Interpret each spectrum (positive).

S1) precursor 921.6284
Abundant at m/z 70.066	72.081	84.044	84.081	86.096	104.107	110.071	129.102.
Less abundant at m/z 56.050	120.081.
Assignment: Small ions: 129.102 C6H13N2O+, 120.081 C8H10N+, 110.071 C5H8N3+, 104.107 C5H14NO+, 86.096 C5H12N+, 84.081 C5H10N+, 84.044 C4H6NO+, 72.081 C4H10N+, 70.066 C4H8N+, 56.050 C3H6N+. Often a marker: 110.071 (histidine immonium), 104.107 (choline), 84.081 (lysine or pipecolate immonium); isomers are possible. tR 5.8 min.

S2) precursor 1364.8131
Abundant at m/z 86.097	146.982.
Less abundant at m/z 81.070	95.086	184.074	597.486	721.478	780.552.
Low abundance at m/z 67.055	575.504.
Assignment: Small ions: 95.086 C7H11+, 86.097 C5H12N+, 81.070 C6H9+. tR 8.8 min.

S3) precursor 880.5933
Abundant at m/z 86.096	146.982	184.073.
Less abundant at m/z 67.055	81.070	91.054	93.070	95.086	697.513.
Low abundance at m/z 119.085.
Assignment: Small ions: 95.086 C7H11+, 93.070 C7H9+, 91.054 C7H7+, 86.096 C5H12N+, 81.070 C6H9+, 67.055 C5H7+. tR 8.3 min.

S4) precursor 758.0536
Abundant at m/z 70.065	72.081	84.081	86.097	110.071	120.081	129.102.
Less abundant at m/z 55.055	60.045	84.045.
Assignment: Small ions: 129.102 C6H13N2O+, 120.081 C8H10N+, 110.071 C5H8N3+, 86.097 C5H12N+, 84.081 C5H10N+, 84.045 C4H6NO+, 72.081 C4H10N+, 70.065 C4H8N+, 60.045 C2H6NO+, 55.055 C4H7+. Often a marker: 120.081 (phenylalanine immonium), 110.071 (histidine immonium), 84.081 (lysine or pipecolate immonium); isomers are possible. tR 5.0 min.

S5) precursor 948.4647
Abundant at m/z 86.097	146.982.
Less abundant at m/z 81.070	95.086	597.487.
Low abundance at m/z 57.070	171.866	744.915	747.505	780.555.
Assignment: Small ions: 95.086 C7H11+, 86.097 C5H12N+, 81.070 C6H9+. Often a marker: 86.097 (leucine or isoleucine immonium); isomers are possible. tR 9.4 min.

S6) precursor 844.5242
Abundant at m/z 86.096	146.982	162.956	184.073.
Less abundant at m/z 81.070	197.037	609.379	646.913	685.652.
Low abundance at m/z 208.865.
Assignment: Small ions: 86.096 C5H12N+, 81.070 C6H9+. tR 8.3 min.

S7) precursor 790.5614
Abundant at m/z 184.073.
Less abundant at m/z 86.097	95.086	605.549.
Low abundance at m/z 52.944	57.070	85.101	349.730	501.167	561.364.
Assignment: C42H81NO10P+; most likely C42H80NO10P as [M+H]+. No structure assigned. Likely class: Glycerophospholipids. tR 7.4 min.
Peak formulas, by exact mass: 605.549 = C39H73O4+ | 184.073 = C5H15NO4P+ | 95.086 = C7H11+ | 86.097 = C5H12N+

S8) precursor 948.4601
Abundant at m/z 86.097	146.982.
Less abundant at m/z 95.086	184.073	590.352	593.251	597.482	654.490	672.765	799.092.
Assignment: Small ions: 95.086 C7H11+, 86.097 C5H12N+. tR 8.9 min.

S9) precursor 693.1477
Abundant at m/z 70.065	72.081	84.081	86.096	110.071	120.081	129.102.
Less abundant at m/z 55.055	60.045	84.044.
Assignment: Small ions: 129.102 C6H13N2O+, 120.081 C8H10N+, 110.071 C5H8N3+, 86.096 C5H12N+, 84.081 C5H10N+, 84.044 C4H6NO+, 72.081 C4H10N+, 70.065 C4H8N+, 60.045 C2H6NO+, 55.055 C4H7+. Often a marker: 120.081 (phenylalanine immonium), 110.071 (histidine immonium), 86.096 (leucine or isoleucine immonium); isomers are possible. tR 5.0 min.

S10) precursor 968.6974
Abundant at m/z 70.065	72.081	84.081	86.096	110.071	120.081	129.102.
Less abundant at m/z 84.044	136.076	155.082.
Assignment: Small ions: 155.082 C7H11N2O2+, 136.076 C8H10NO+, 129.102 C6H13N2O+, 120.081 C8H10N+, 110.071 C5H8N3+, 86.096 C5H12N+, 84.081 C5H10N+, 84.044 C4H6NO+, 72.081 C4H10N+, 70.065 C4H8N+. Often a marker: 136.076 (tyrosine immonium), 120.081 (phenylalanine immonium), 110.071 (histidine immonium); isomers are possible. tR 4.9 min.

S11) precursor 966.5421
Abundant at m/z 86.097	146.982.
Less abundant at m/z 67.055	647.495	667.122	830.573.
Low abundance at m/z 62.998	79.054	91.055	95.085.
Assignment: Small ions: 86.097 C5H12N+, 67.055 C5H7+. Often a marker: 86.097 (leucine or isoleucine immonium); isomers are possible. tR 8.6 min.

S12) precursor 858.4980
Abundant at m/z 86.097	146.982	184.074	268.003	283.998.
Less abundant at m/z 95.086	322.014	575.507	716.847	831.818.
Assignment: Small ions: 95.086 C7H11+, 86.097 C5H12N+. tR 9.1 min.

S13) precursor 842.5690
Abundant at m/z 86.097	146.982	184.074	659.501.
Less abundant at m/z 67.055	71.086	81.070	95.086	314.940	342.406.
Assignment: C47H82NNaO8P+; most likely C47H82NO8P as [M+Na]+. No structure assigned. Likely class: Glycerophospholipids. tR 9.1 min.
Peak formulas, by exact mass: 146.982 = C2H5NaO4P+ | 95.086 = C7H11+ | 86.097 = C5H12N+ | 81.070 = C6H9+ | 71.086 = C5H11+ | 67.055 = C5H7+

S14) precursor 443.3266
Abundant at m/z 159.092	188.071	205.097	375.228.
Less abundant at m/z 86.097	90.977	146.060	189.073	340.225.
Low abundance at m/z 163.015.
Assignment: Tentatively C16:0 N-Acyl Tryptophan, CCCCCCCCCCCCCCCC(=O)NC(Cc1c[nH]c2ccccc12)C(=O)O or a related isomer (C27H42N2O3, [M+H]+). Likely class: Carboxylic acids and derivatives. tR 7.9 min.
Peak formulas, by exact mass: 205.097 = C11H13N2O2+ | 188.071 = C11H10NO2+ | 159.092 = C10H11N2+ | 146.060 = C9H8NO+ | 86.097 = C5H12N+
Ranked candidates for C27H42N2O3 [M+H]+: C16:0 N-Acyl Tryptophan, CCCCCCCCCCCCCCCC(=O)NC(Cc1c[nH]c2ccccc12)C(=O)O, p=0.63 | something else, p=0.37

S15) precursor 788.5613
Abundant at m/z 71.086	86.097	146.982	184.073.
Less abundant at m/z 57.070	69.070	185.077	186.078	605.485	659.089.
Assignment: Small ions: 86.097 C5H12N+, 71.086 C5H11+, 69.070 C5H9+, 57.070 C4H9+. tR 8.2 min.

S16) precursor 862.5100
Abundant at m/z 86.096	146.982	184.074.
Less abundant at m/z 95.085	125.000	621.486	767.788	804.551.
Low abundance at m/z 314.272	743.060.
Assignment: Small ions: 95.085 C7H11+, 86.096 C5H12N+. tR 8.3 min.

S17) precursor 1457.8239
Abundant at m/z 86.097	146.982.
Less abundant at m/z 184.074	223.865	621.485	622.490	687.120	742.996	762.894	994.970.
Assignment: Small ions: 86.097 C5H12N+. tR 8.7 min.

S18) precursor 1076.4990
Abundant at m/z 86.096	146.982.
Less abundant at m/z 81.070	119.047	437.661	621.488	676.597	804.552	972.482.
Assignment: Small ions: 86.096 C5H12N+, 81.070 C6H9+. Often a marker: 86.096 (leucine or isoleucine immonium); isomers are possible. tR 8.4 min.

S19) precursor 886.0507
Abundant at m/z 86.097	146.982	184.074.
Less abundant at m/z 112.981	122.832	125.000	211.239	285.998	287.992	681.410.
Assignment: Small ions: 86.097 C5H12N+. tR 8.6 min.

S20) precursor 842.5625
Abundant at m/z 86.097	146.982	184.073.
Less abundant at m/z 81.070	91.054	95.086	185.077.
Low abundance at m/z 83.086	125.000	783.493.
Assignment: Tentative composition C47H82NNaO8P+. Likely class: Glycerophospholipids. tR 8.6 min.
Peak formulas, by exact mass: 146.982 = C2H5NaO4P+ | 95.086 = C7H11+ | 91.054 = C7H7+ | 86.097 = C5H12N+ | 83.086 = C6H11+ | 81.070 = C6H9+

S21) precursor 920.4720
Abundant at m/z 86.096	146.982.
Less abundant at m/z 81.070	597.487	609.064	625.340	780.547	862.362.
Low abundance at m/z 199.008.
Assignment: Small ions: 86.096 C5H12N+, 81.070 C6H9+. Often a marker: 86.096 (leucine or isoleucine immonium); isomers are possible. tR 9.0 min.

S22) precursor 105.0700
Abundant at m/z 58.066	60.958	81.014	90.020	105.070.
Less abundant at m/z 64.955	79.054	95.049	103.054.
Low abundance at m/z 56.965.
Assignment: Tentative composition C8H9+. tR 5.3 min.

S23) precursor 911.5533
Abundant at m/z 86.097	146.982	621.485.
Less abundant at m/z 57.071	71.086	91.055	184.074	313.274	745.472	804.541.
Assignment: Small ions: 91.055 C7H7+, 86.097 C5H12N+, 71.086 C5H11+. tR 8.3 min.

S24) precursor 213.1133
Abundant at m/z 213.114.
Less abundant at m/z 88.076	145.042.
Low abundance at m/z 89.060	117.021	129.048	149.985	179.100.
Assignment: Small ions: 89.060 C4H9O2+, 88.076 C4H10NO+. Often a marker: 89.060 (polyethylene glycol unit); isomers are possible. tR 9.5 min.

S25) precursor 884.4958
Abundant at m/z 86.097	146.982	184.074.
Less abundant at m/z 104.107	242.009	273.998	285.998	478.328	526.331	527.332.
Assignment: Small ions: 104.107 C5H14NO+, 86.097 C5H12N+. tR 8.5 min.

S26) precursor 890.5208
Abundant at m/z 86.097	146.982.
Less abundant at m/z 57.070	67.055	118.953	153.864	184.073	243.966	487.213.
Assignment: Small ions: 86.097 C5H12N+, 67.055 C5H7+, 57.070 C4H9+. tR 8.6 min.

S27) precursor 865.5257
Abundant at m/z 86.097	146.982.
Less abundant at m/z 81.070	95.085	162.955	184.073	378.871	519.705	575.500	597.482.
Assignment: Small ions: 95.085 C7H11+, 86.097 C5H12N+, 81.070 C6H9+. tR 8.9 min.

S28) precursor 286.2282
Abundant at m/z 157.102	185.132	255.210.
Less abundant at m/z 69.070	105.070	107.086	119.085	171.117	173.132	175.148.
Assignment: Small ions: 173.132 C13H17+, 171.117 C13H15+, 157.102 C12H13+, 119.085 C9H11+, 107.086 C8H11+, 105.070 C8H9+, 69.070 C5H9+. tR 7.8 min.

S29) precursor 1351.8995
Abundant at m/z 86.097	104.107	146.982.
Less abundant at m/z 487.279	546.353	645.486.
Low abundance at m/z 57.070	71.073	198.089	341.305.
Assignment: Small ions: 104.107 C5H14NO+, 86.097 C5H12N+. Often a marker: 104.107 (choline); isomers are possible. tR 6.9 min.

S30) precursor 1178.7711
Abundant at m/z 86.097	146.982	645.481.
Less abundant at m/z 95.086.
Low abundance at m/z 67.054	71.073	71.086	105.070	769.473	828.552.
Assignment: Small ions: 95.086 C7H11+, 86.097 C5H12N+. Often a marker: 86.097 (leucine or isoleucine immonium); isomers are possible. tR 7.7 min.

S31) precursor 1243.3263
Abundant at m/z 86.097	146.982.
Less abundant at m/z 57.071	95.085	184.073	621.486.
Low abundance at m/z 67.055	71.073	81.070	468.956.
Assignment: Small ions: 95.085 C7H11+, 86.097 C5H12N+. tR 8.6 min.

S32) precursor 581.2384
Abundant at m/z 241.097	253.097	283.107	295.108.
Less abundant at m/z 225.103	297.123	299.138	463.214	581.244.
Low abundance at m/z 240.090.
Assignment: Tentative composition C33H33N4O6+. tR 8.8 min.
Peak formulas, by exact mass: 581.244 = C33H33N4O6+ precursor | 299.138 = C17H19N2O3+ | 297.123 = C17H17N2O3+ | 295.108 = C17H15N2O3+ | 283.107 = C16H15N2O3+ | 253.097 = C15H13N2O2+ | 241.097 = C14H13N2O2+ | 225.103 = C14H13N2O+

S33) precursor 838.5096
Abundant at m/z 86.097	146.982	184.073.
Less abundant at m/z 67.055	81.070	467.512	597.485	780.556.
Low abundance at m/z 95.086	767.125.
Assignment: Small ions: 86.097 C5H12N+, 81.070 C6H9+. tR 9.1 min.

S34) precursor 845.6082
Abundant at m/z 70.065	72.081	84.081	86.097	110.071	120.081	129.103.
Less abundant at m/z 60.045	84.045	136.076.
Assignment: Small ions: 136.076 C8H10NO+, 129.103 C6H13N2O+, 120.081 C8H10N+, 110.071 C5H8N3+, 86.097 C5H12N+, 84.081 C5H10N+, 84.045 C4H6NO+, 72.081 C4H10N+, 70.065 C4H8N+, 60.045 C2H6NO+. Often a marker: 120.081 (phenylalanine immonium), 110.071 (histidine immonium), 86.097 (leucine or isoleucine immonium); isomers are possible. tR 4.9 min.

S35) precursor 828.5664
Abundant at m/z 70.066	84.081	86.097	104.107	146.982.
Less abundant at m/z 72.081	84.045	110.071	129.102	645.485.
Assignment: Small ions: 129.102 C6H13N2O+, 110.071 C5H8N3+, 104.107 C5H14NO+, 86.097 C5H12N+, 84.081 C5H10N+, 84.045 C4H6NO+, 72.081 C4H10N+, 70.066 C4H8N+. Often a marker: 110.071 (histidine immonium), 104.107 (choline), 84.081 (lysine or pipecolate immonium); isomers are possible. tR 5.8 min.

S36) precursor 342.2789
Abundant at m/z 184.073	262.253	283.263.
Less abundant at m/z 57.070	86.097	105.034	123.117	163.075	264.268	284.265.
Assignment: Small ions: 123.117 C9H15+, 86.097 C5H12N+, 57.070 C4H9+. tR 7.1 min.
